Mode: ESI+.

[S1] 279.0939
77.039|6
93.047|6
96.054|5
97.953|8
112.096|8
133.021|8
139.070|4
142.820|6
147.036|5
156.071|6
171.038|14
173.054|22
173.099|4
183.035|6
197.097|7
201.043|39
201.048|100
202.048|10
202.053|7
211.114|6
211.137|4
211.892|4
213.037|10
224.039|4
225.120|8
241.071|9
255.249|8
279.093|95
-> Best ion formula, uncertain: C18H16OP+. RT = 12.5 min Energy setting: 15.

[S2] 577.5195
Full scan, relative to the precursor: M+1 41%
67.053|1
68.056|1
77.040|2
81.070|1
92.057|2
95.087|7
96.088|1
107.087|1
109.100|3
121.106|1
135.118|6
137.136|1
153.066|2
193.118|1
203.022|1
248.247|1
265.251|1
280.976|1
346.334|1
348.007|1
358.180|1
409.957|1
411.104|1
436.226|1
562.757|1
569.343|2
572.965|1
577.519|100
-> Best ion formula, uncertain: C37H69O4+. A better scan would help confirm this. RT = 12.5 min Energy setting: 15.

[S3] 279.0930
77.040|5
77.056|3
78.044|8
95.062|6
100.075|9
105.073|5
151.029|6 "C8H8OP+ loss of C10H8"
154.074|3
154.079|3
155.082|5
171.040|5
173.053|18
175.027|3
182.110|3
183.031|3
183.041|5
184.036|3
184.089|4
191.057|5
201.047|99 "C12H10OP+ loss of C6H6"
202.048|11
202.075|4
203.075|4
212.080|6
219.053|6
220.115|5
269.052|6
279.095|100 "C18H16OP+ precursor"
-> Tentatively Triphenylphosphine oxide, O=P(c1ccccc1)(c1ccccc1)c1ccccc1 (C18H15OP, [M+H]+). RT = 12.4 min Energy setting: 15.
Possible structures for C18H15OP [M+H]+ (probability): 0.62 Triphenylphosphine oxide, O=P(c1ccccc1)(c1ccccc1)c1ccccc1; 0.38 none of these

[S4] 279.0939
77.040|3
95.003|2
121.028|3
121.065|4
128.062|6
129.070|2
130.075|3
135.057|3
141.072|2
149.025|5
153.066|2
154.079|7
155.085|4
170.033|4
171.035|8
172.040|3
183.045|4
194.021|2
201.047|100 "C12H10OP+ loss of C6H6"
202.050|6
219.058|2
241.069|2
279.093|25 "C18H16OP+ precursor"
-> Tentatively Triphenylphosphine oxide, O=P(c1ccccc1)(c1ccccc1)c1ccccc1 (C18H15OP, [M+H]+). Class: Benzene and substituted derivatives. RT = 12.5 min Energy setting: 15.
Possible structures for C18H15OP [M+H]+ (probability): 0.69 Triphenylphosphine oxide, O=P(c1ccccc1)(c1ccccc1)c1ccccc1; 0.31 none of these

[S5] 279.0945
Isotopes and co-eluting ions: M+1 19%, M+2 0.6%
95.007|3
95.085|3
115.056|4
121.031|6
121.063|5
121.099|4
125.985|27
128.059|3
133.104|4
152.059|3
153.054|3
162.070|5
166.981|4
171.038|14
173.048|8
173.054|5
179.084|3
181.027|3
195.121|4
201.048|100 "C12H10OP+ loss of C6H6"
202.050|17
213.039|6
221.038|6
221.049|4
234.132|3
247.248|5
250.034|6
279.095|59 "C18H16OP+ precursor"
-> Tentatively Triphenylphosphine oxide, O=P(c1ccccc1)(c1ccccc1)c1ccccc1 (C18H15OP, [M+H]+). RT = 12.5 min Energy setting: 15.
Possible structures for C18H15OP [M+H]+ (probability): 0.62 Triphenylphosphine oxide, O=P(c1ccccc1)(c1ccccc1)c1ccccc1; 0.38 none of these

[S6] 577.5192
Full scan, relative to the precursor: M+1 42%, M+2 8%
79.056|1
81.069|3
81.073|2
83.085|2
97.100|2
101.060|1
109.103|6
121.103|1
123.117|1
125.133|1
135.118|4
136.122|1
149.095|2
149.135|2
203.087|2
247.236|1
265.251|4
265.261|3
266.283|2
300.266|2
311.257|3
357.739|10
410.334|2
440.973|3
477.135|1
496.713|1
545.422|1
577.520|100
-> Best ion formula, uncertain: C37H69O4+. A better scan would help confirm this. RT = 12.4 min Energy setting: 15.

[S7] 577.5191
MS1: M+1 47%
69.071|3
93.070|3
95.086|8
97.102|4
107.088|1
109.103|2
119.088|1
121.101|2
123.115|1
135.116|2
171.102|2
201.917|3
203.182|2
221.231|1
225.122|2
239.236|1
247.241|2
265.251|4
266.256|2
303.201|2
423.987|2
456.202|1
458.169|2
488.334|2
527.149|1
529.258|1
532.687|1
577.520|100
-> Best ion formula, uncertain: C37H69O4+. RT = 12.5 min Energy setting: 15.

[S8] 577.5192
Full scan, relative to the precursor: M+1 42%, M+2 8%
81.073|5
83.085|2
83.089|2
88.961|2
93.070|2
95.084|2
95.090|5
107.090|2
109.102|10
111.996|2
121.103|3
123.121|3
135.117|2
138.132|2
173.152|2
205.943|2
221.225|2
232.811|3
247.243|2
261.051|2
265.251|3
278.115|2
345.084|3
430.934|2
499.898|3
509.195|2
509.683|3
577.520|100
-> Best ion formula, uncertain: C37H69O4+. A better scan would help confirm this. RT = 12.4 min Energy setting: 15.

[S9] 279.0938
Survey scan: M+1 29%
97.076|5
106.028|6
121.028|6
130.074|4
133.022|4
134.098|4
147.120|7
149.024|11
153.069|7
157.053|4
163.111|4
171.033|8
171.038|12
172.038|6
173.054|25
176.080|3
184.042|16
191.085|5
201.046|100 "C12H10OP+ from *P(=O)(c1ccccc1)c1ccccc1"
202.052|28
205.022|6
207.178|4
213.032|3
213.039|5
241.070|7
252.114|5
279.090|25 "C18H16OP+ precursor"
279.094|41 "C18H16OP+ precursor"
-> Likely Triphenylphosphine oxide, O=P(c1ccccc1)(c1ccccc1)c1ccccc1 (C18H15OP, [M+H]+). RT = 12.4 min Energy setting: 15.
Possible structures for C18H15OP [M+H]+ (probability): 0.76 Triphenylphosphine oxide, O=P(c1ccccc1)(c1ccccc1)c1ccccc1; 0.24 none of these

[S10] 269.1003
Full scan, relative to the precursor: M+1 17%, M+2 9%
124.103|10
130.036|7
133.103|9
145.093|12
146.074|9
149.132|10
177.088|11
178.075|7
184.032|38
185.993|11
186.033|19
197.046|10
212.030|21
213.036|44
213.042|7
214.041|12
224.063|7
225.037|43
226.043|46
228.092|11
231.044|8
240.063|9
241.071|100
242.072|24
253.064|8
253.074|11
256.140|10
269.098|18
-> Tentatively 2,4-Diethyl-thioxanthen-9-one, CCc1cc(CC)c2sc3ccccc3c(=O)c2c1 (C17H16OS, [M+H]+). RT = 12.5 min Energy setting: 15.

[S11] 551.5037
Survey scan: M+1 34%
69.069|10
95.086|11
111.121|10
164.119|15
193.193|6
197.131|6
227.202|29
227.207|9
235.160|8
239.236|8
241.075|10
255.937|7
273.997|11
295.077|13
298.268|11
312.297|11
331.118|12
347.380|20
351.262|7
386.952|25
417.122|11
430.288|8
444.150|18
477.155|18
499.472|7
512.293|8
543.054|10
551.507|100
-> No formula scored well. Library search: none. RT = 12.5 min Energy setting: 15.

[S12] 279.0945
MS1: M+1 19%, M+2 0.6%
101.861|4
122.033|7
122.999|6 "C6H4OP+ loss of C12H12"
125.018|5
128.063|12
134.061|5
141.067|6
147.114|8
149.022|4
163.146|4
170.031|4
171.039|24
171.139|4
173.048|7
173.053|12
174.053|9
174.087|5
184.033|10
190.115|5
192.065|3
201.047|100 "C12H10OP+ loss of C6H6"
219.062|5
225.156|6
239.862|4
241.065|8
255.158|4
260.970|4
279.093|82 "C18H16OP+ precursor"
-> Tentatively Triphenylphosphine oxide, O=P(c1ccccc1)(c1ccccc1)c1ccccc1 (C18H15OP, [M+H]+). RT = 12.5 min Energy setting: 15.
Possible structures for C18H15OP [M+H]+ (probability): 0.62 Triphenylphosphine oxide, O=P(c1ccccc1)(c1ccccc1)c1ccccc1; 0.38 none of these

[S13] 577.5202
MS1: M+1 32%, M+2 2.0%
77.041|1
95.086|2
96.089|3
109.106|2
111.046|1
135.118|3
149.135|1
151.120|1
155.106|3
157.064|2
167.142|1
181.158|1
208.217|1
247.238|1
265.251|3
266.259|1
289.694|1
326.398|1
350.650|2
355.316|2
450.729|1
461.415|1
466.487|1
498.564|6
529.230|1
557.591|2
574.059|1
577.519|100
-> Best ion formula, uncertain: C37H69O4+. A better scan would help confirm this. RT = 12.5 min Energy setting: 15.

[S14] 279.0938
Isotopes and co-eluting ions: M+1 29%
95.003|2
95.086|4
97.955|4
128.064|4
149.024|5
153.071|2
154.078|10
169.097|2
170.029|5
171.037|6
171.870|7
173.050|17
173.056|5
183.038|3
183.177|2
192.006|3
199.860|5
200.037|2
201.047|100 "C12H10OP+ loss of C6H6"
202.052|19
241.067|3
250.078|2
279.094|60 "C18H16OP+ precursor"
-> Tentatively Triphenylphosphine oxide, O=P(c1ccccc1)(c1ccccc1)c1ccccc1 (C18H15OP, [M+H]+). RT = 12.4 min Energy setting: 15.
Possible structures for C18H15OP [M+H]+ (probability): 0.69 Triphenylphosphine oxide, O=P(c1ccccc1)(c1ccccc1)c1ccccc1; 0.31 none of these

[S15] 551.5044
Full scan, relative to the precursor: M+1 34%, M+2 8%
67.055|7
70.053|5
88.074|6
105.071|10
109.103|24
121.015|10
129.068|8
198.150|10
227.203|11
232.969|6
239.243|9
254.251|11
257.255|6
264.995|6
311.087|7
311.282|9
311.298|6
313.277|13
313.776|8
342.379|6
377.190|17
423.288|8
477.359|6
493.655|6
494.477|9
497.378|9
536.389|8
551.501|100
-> No formula scored well. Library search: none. RT = 12.5 min Energy setting: 15.

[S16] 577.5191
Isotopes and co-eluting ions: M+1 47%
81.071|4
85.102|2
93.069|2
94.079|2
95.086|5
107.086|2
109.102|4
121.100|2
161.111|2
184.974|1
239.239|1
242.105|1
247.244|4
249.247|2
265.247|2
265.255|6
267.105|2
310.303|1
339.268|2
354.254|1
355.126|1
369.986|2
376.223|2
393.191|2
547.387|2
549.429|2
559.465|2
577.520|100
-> Best ion formula, uncertain: C37H69O4+. A better scan would help confirm this. RT = 12.5 min Energy setting: 15.

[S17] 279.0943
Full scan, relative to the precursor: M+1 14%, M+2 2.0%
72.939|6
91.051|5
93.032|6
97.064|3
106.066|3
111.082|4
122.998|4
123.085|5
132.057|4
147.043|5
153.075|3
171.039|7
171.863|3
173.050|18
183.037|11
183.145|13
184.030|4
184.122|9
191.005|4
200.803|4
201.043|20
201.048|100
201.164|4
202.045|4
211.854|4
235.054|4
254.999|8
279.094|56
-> Ion formula C18H16OP+; adduct and structure open. A better scan would help confirm this. RT = 12.5 min Energy setting: 15.

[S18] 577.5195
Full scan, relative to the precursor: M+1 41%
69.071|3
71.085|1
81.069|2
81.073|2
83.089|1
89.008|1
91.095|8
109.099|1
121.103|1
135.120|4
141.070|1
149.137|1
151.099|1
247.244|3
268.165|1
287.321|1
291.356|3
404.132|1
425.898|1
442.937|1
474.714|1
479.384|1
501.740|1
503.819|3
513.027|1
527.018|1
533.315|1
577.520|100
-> Best ion formula, uncertain: C37H69O4+. A better scan would help confirm this. RT = 12.4 min Energy setting: 15.

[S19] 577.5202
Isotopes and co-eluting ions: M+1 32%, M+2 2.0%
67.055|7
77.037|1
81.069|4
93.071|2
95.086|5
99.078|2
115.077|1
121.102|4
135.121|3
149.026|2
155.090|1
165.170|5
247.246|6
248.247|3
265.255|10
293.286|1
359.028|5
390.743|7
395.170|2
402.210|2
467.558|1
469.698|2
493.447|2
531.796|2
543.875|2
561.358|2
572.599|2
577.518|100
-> Best ion formula, uncertain: C37H69O4+. A better scan would help confirm this. RT = 12.5 min Energy setting: 15.

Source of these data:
Instrument: Waters SYNAPT G2-S
